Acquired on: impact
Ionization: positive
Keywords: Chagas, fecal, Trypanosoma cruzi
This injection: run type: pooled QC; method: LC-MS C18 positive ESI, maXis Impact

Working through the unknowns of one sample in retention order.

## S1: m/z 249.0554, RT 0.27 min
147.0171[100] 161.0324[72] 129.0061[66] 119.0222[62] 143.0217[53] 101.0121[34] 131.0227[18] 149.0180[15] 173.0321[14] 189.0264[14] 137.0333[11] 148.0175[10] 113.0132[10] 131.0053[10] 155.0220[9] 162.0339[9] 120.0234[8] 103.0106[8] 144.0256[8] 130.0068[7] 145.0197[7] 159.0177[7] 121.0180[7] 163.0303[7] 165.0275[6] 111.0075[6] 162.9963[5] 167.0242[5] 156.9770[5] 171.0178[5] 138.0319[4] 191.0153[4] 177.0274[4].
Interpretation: Tentative formulas, best first: C8H13N2O5S+ 0.28. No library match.

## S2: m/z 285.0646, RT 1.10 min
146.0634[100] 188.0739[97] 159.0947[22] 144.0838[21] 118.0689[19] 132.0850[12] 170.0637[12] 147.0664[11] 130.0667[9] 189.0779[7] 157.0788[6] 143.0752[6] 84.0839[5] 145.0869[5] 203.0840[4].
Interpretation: Tentative composition C11H14N2O5P+. Some main peaks are unassigned, so the spectrum may be mixed.

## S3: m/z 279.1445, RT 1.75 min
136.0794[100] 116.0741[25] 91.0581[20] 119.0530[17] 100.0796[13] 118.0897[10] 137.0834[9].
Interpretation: Tentative composition C12H23O7+. The call may need more than this one scan. Some main peaks are unassigned, so the spectrum may be mixed.

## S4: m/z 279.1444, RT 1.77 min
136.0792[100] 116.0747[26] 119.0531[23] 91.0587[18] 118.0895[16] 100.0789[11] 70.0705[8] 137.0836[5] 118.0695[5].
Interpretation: Tentative composition C12H23O7+. The call may need more than this one scan. Some main peaks are unassigned, so the spectrum may be mixed.

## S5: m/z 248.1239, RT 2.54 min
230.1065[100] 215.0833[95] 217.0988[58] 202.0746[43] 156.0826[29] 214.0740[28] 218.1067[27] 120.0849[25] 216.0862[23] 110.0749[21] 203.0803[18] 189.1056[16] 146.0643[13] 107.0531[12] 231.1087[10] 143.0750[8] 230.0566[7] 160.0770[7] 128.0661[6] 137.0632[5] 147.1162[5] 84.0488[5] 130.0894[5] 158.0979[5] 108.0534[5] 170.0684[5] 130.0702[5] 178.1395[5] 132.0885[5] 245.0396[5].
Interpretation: Reads as metal adduct ion. (p = 0.51)

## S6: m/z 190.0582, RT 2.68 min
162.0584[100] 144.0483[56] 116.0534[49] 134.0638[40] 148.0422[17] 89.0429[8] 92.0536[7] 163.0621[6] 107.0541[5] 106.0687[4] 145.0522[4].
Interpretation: Probably not a sample metabolite as such: aluminium adduct ion, AlC10H11O2+. (p = 0.58)

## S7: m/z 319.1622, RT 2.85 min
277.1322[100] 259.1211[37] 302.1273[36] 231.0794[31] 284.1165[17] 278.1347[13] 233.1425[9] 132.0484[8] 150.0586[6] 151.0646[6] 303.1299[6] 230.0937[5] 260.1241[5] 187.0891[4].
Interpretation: Reads as metal adduct ion. (p = 0.55)

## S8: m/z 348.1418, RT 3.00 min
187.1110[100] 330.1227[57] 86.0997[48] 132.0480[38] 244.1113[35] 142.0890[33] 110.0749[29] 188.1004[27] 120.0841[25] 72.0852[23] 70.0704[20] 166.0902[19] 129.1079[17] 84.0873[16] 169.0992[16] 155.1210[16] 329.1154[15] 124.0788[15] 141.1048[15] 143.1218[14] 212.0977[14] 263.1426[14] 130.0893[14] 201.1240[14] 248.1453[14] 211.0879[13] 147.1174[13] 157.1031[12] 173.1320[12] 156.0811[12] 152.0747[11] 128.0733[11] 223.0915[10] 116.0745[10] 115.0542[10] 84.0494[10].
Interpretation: Probably not a sample metabolite as such: calcium adduct ion, CaC13H28N2O4S+. (p = 0.51)

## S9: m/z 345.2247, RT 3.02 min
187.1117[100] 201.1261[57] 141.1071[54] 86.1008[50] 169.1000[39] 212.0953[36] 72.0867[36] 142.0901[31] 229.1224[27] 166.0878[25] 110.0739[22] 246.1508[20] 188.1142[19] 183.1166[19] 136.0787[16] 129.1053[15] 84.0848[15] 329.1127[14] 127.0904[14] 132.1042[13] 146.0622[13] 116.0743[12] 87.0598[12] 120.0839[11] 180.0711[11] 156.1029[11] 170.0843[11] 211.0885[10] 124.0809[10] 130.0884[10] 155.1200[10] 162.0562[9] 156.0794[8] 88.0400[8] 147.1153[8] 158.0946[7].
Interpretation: No confident formula. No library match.

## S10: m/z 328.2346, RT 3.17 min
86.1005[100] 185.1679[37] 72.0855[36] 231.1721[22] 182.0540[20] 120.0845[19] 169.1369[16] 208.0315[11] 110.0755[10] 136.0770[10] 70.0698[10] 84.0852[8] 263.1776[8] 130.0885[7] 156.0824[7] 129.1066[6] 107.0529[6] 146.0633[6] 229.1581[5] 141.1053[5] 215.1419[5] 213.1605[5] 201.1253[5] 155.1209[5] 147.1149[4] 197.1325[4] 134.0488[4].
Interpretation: No confident formula. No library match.

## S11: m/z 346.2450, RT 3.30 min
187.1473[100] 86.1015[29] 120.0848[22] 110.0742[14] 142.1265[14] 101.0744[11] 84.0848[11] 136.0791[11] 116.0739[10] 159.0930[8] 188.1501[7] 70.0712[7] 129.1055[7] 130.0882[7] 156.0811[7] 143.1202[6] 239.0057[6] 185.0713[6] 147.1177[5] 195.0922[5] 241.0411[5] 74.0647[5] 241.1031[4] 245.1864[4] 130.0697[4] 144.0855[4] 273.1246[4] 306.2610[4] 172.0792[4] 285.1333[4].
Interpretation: No confident formula. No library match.

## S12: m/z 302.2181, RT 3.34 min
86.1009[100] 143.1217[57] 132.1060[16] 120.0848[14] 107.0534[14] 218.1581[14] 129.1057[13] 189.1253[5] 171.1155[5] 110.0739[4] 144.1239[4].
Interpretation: Tentative composition C13H28N5O3+. The call may need more than this one scan. Some main peaks are unassigned, so the spectrum may be mixed.

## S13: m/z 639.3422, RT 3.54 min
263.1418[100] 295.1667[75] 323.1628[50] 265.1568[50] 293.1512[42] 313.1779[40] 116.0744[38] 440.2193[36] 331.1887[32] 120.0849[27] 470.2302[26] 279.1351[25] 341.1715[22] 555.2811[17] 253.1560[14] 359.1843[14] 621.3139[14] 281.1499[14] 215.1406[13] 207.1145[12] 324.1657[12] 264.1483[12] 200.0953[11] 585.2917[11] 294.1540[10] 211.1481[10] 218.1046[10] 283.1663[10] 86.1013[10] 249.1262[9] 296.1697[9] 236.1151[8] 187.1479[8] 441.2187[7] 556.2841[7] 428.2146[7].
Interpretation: Tentative formulas, best first: C34H47N4O8+ 0.19. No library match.

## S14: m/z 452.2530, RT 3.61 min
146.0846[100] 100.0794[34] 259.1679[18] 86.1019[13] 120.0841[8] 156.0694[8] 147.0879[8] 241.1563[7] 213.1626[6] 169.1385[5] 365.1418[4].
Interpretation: Tentative composition C20H38NO10+. The call may need more than this one scan. Some main peaks are unassigned, so the spectrum may be mixed.

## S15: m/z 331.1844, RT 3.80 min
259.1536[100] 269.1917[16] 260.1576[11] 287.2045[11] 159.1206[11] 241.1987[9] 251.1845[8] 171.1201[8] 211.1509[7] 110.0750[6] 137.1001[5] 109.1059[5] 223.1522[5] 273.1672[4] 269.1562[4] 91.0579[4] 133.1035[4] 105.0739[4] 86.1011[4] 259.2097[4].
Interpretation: Tentative formulas, best first: C19H27N2OS+ 0.11. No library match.
